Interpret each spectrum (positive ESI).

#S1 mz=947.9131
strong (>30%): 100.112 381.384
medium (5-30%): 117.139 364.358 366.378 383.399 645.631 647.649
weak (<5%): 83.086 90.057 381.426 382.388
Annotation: No confident formula. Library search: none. tR 21.8 min.

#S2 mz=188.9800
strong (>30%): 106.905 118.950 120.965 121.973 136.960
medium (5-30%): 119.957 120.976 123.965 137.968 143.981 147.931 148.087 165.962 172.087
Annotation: Reads as inorganic or metal-containing ion. tR 21.7 min.

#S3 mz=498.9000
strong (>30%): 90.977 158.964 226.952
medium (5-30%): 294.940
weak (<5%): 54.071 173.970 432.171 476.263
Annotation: Likely salt cluster ion: C7H3O10F6Na6+. tR 20.9 min.

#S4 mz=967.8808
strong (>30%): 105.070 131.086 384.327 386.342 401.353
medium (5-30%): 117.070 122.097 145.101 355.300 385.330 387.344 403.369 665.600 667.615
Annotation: No confident formula. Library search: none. tR 21.7 min.

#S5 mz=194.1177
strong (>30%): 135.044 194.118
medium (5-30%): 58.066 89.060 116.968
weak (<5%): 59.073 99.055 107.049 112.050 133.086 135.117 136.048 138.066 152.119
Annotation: Tentatively (4-carboxyphenyl)methyl-trimethylazanium, C[N+](C)(C)Cc1ccc(C(=O)O)cc1 (C11H16NO2, [M]+). tR 21.1 min.
Candidates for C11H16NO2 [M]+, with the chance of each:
(4-carboxyphenyl)methyl-trimethylazanium, C[N+](C)(C)Cc1ccc(C(=O)O)cc1, p=0.56
(3-carboxyphenyl)methyl-trimethylazanium, C[N+](C)(C)Cc1cccc(C(=O)O)c1, p=0.06
something else, p=0.38
Fragment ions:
58.066 C3H8N+
107.049 C7H7O+
135.044 C8H7O2+
194.118 C11H16NO2+ precursor

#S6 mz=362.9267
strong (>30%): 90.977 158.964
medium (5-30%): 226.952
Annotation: Likely salt cluster ion: C5H5O10Na6+. tR 21.5 min.

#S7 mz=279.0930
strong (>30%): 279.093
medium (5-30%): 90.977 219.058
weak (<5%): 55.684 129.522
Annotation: Best ion formula, uncertain: C18H16OP+. This scan alone may not settle the call. tR 21.5 min.

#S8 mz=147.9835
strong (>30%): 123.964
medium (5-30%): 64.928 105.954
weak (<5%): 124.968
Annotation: Reads as inorganic or metal-containing ion. tR 21.0 min.

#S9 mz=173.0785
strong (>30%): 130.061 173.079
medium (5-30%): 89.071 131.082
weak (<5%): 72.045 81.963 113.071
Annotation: No confident formula. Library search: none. tR 21.5 min.

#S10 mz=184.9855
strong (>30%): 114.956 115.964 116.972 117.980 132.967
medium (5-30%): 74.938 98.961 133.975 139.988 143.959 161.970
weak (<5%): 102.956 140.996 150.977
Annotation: Reads as inorganic or metal-containing ion. tR 21.0 min.

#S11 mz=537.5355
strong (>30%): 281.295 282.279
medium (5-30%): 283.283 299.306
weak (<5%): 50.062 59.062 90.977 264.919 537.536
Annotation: Tentatively N-[2-(hexadecanoylamino)ethyl]hexadecanamide, CCCCCCCCCCCCCCCC(=O)NCCNC(=O)CCCCCCCCCCCCCCC or a related isomer (C34H68N2O2, [M+H]+). Class: Fatty Acyls. tR 21.4 min.
Candidates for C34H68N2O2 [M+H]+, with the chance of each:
N-[2-(hexadecanoylamino)ethyl]hexadecanamide, CCCCCCCCCCCCCCCC(=O)NCCNC(=O)CCCCCCCCCCCCCCC, p=0.68
something else, p=0.32
Fragment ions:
281.295 C18H37N2+
282.279 C18H36NO+
299.306 C18H39N2O+
537.536 C34H69N2O2+ precursor

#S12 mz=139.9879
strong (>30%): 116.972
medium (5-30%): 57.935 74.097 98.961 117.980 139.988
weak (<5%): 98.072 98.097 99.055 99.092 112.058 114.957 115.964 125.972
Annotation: Likely nickel adduct ion: NiC4H6N2+. tR 21.0 min.

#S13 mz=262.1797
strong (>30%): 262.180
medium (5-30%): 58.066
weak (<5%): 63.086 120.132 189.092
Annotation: Best ion formula, uncertain: C16H24NO2+. This scan alone may not settle the call. tR 21.1 min.
Fragment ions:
58.066 C3H8N+
189.092 C12H13O2+
262.180 C16H24NO2+ precursor

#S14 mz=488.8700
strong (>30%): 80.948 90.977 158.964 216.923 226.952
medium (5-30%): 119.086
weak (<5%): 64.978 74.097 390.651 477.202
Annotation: Reads as inorganic or metal-containing ion. tR 20.9 min.

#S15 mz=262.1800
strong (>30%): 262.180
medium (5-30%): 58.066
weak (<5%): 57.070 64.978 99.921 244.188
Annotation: The ion is C16H24NO2+. This scan alone may not settle the call. tR 21.5 min.
Fragment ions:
57.070 C4H9+
58.066 C3H8N+
262.180 C16H24NO2+ precursor

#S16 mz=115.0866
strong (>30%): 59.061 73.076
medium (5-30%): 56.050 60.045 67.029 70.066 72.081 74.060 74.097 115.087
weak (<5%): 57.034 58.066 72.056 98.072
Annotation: C5H11N2O+; most likely C5H10N2O as [M+H]+. No structure assigned. tR 21.8 min.
Candidates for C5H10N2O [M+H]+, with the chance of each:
N-(1-aminopropylidene)acetamide, CCC(N)=NC(C)=O, p=0.12
N-ethanimidoyl-N-methylacetamide, CC(=N)N(C)C(C)=O, p=0.05
something else, p=0.83
Fragment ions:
56.050 C3H6N+
58.066 C3H8N+
59.061 C2H7N2+
60.045 C2H6NO+
67.029 C3H3N2+
70.066 C4H8N+
72.081 C4H10N+
73.076 C3H9N2+
74.060 C3H8NO+
115.087 C5H11N2O+ precursor

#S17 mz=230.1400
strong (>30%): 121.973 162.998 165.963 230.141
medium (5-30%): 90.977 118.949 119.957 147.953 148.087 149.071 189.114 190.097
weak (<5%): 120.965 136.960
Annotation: Best ion formula, uncertain: C12H16N5+. This spectrum alone may not be enough to confirm it. Much of the strong signal is not assigned to this ion. tR 21.2 min.

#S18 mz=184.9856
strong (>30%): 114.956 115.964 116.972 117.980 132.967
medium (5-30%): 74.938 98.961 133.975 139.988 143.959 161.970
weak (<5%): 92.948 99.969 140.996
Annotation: Reads as inorganic or metal-containing ion. tR 21.7 min.

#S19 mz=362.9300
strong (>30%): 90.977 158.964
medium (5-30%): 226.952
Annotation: Likely salt cluster ion: C2H9O10SNa6+. tR 21.7 min.

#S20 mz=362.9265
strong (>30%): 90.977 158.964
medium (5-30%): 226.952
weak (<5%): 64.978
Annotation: Likely salt cluster ion: C5H5O10Na6+. tR 21.2 min.

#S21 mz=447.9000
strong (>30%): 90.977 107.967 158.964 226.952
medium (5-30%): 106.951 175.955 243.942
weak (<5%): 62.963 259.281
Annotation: Reads as inorganic or metal-containing ion. tR 21.6 min.

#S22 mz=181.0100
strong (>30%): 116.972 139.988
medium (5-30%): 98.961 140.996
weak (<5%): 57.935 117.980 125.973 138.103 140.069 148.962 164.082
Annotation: Reads as inorganic or metal-containing ion. tR 21.7 min.

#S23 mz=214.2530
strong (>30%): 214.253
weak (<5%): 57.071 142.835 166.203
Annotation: Best ion formula, uncertain: C14H32N+. This scan alone may not settle the call. tR 21.6 min.

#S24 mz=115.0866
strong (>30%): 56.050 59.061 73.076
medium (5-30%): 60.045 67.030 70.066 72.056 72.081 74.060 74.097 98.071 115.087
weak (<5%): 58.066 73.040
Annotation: C5H11N2O+; most likely C5H10N2O as [M+H]+. No structure assigned. tR 21.2 min.
Candidates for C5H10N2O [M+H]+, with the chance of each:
N-(1-aminopropylidene)acetamide, CCC(N)=NC(C)=O, p=0.12
N-ethanimidoyl-N-methylacetamide, CC(=N)N(C)C(C)=O, p=0.05
something else, p=0.83
Fragment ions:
56.050 C3H6N+
58.066 C3H8N+
59.061 C2H7N2+
60.045 C2H6NO+
67.030 C3H3N2+
70.066 C4H8N+
72.081 C4H10N+
73.076 C3H9N2+
74.060 C3H8NO+
115.087 C5H11N2O+ precursor

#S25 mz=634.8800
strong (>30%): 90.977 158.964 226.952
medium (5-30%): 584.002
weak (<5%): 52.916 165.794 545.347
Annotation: Reads as inorganic or metal-containing ion. tR 21.2 min.

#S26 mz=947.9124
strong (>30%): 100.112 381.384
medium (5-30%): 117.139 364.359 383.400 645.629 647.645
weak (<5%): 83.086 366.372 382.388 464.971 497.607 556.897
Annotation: No confident formula. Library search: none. tR 21.4 min.

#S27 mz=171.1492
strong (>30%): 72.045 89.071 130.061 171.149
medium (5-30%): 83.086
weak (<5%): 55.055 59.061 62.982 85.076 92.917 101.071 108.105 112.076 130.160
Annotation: Tentatively 3-Cyclohexyl-1,1-dimethylurea, CN(C)C(=O)NC1CCCCC1 (C9H18N2O, [M+H]+). tR 21.0 min.
Candidates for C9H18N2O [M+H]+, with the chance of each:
3-Cyclohexyl-1,1-dimethylurea, CN(C)C(=O)NC1CCCCC1, p=0.55
something else, p=0.45
Fragment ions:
59.061 C2H7N2+
72.045 C3H6NO+
83.086 C6H11+
89.071 C3H9N2O+
171.149 C9H19N2O+ precursor

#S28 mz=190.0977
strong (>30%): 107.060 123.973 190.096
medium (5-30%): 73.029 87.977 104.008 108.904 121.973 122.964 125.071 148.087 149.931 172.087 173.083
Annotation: Best ion formula, uncertain: C10H12N3O+. tR 21.3 min.

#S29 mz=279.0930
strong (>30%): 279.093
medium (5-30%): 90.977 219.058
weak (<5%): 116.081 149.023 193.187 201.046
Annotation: The ion is C18H16OP+. tR 21.3 min.

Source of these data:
Instrument: Q-Exactive plus
Run type: blank
Dataset: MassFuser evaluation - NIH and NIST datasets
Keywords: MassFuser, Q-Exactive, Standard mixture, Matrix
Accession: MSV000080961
